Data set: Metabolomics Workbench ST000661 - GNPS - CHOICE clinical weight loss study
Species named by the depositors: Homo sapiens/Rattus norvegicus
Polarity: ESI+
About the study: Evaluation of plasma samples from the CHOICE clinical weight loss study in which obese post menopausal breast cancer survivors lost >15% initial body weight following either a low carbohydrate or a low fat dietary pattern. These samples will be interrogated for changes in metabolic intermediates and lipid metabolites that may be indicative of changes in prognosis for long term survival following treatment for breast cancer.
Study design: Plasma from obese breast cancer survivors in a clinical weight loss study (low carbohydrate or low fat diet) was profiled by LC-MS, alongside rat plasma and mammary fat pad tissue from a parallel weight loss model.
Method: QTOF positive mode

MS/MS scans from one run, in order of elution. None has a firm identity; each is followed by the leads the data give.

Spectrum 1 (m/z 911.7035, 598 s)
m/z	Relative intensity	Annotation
59.064	187
263.237	87	C18H31O+
337.273	65
571.474	145	C37H63O4+
573.486	736
575.501	186
599.503	667
601.512	72
853.731	163
911.707	999	C58H96NaO6+ precursor
ID: Tentative composition C58H96NaO6+. Class: Glycerolipids. Estimated probability 0.68.

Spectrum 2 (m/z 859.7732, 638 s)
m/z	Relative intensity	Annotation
529.494	13
577.518	313	C37H69O4+
577.550	14
579.527	18
579.548	30
586.534	17
603.533	169	C39H71O4+
671.566	22
841.773	104
859.775	999	C55H103O6+ precursor
ID: Tentative composition C55H103O6+.

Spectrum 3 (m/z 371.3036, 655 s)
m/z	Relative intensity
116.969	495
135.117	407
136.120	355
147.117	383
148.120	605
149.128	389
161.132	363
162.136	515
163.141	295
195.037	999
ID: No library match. Formula: undetermined. Fragments with one fitting formula: 149.128 C6H17N2O2+, 147.117 C11H15+, 135.117 C10H15+.

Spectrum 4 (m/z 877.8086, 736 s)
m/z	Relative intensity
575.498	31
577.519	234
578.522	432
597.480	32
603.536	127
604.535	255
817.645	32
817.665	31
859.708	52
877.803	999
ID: Tentative composition C55H106NO6+. The selected precursor is its M+1 isotope peak.
